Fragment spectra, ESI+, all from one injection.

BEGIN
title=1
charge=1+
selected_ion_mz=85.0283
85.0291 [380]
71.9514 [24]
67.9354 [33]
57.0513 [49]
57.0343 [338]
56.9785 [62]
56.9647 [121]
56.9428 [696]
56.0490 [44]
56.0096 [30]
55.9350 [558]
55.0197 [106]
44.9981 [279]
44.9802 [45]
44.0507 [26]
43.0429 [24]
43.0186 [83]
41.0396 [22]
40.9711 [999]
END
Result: Ion formula probably C4H5O2+. This spectrum alone may not be enough to confirm it. Some main peaks are unassigned, so the spectrum may be mixed.

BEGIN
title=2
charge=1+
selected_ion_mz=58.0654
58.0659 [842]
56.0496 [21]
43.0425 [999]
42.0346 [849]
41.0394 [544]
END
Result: Ion formula probably C3H8N+. May be an in-source fragment.
Annotated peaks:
  41.0394 C3H5+ (NH3 lost)
  42.0346 C2H4N+ (CH4 lost)
  58.0659 precursor

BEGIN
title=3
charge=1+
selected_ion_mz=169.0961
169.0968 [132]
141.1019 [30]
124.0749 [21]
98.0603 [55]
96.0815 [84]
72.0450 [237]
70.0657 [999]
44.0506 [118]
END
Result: Tentatively Cyclo(-Ala-Pro), CC1N=C(O)C2CCCN2C1=O (C8H12N2O2, [M+H]+). Class: Carboxylic acids and derivatives.
Ranked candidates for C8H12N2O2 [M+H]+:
  Cyclo(-Ala-Pro), CC1N=C(O)C2CCCN2C1=O, p=67%
  something else, p=33%
Annotated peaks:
  44.0506 C2H6N+
  70.0657 C4H8N+ (C4H5NO2 lost)
  72.0450 C3H6NO+ (C5H7NO lost)
  96.0815 C6H10N+ (C2H3NO2 lost)
  98.0603 C5H8NO+ (C3H5NO lost)
  169.0968 precursor

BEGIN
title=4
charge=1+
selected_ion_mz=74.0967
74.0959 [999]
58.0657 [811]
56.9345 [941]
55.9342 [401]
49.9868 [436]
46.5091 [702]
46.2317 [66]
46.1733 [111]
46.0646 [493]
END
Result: Ion formula probably C4H12N+.

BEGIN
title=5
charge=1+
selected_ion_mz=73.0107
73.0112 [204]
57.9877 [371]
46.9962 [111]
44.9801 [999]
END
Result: Ion formula probably C3H5S+. May be an in-source fragment.
Annotated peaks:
  44.9801 CHS+ (C2H4 lost)
  46.9962 CH3S+ (C2H2 lost)
  73.0112 precursor

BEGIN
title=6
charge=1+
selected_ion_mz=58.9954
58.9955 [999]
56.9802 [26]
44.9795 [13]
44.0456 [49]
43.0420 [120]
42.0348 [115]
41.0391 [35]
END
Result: Ion formula probably C2H3S+. May be an in-source fragment.

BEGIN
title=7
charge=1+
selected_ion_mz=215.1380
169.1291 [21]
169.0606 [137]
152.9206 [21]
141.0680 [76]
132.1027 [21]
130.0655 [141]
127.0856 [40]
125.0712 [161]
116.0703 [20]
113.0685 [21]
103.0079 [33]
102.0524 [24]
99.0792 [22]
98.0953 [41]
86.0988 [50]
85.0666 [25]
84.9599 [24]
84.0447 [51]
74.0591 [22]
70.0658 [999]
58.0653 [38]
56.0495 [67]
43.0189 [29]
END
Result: Formula candidates: C10H19N2O3+ (65% of fragment height). If right, neutral C10H18N2O3, [M+H]+. Assuming C10H19N2O3+: peaks explained: 130.0655 C9H8N+, 125.0712 C6H9N2O+, 98.0953 C6H12N+, 84.0447 C4H6NO+, 70.0658 C4H8N+, 56.0495 C3H6N+. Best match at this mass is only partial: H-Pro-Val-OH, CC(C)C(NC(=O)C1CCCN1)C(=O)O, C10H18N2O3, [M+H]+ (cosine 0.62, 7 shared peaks). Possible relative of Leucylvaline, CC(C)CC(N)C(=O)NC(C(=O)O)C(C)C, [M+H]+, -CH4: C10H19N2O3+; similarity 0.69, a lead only.

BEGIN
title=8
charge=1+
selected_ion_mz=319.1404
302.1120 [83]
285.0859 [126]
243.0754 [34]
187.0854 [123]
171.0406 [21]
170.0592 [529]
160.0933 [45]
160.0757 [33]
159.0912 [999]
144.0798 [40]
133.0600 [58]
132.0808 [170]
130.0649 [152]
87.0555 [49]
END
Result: Likely Trp-Asn, NC(=O)CC(NC(=O)C(N)Cc1c[nH]c2ccccc12)C(=O)O or a close isomer (C15H18N4O4, [M+H]+).
Ranked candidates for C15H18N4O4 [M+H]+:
  Trp-Asn, NC(=O)CC(NC(=O)C(N)Cc1c[nH]c2ccccc12)C(=O)O, p=78%
  something else, p=22%
Annotated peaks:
  87.0555 C3H7N2O+
  130.0649 C9H8N+
  132.0808 C9H10N+
  133.0600 C4H9N2O3+
  144.0798 C10H10N+
  159.0912 C10H11N2+
  170.0592 C11H8NO+
  187.0854 C11H11N2O+
  302.1120 C15H16N3O4+ (NH3 lost)

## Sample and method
Source: Homo sapiens
Mass spectrometer: 6545 Q-TOF LC/MS
Project: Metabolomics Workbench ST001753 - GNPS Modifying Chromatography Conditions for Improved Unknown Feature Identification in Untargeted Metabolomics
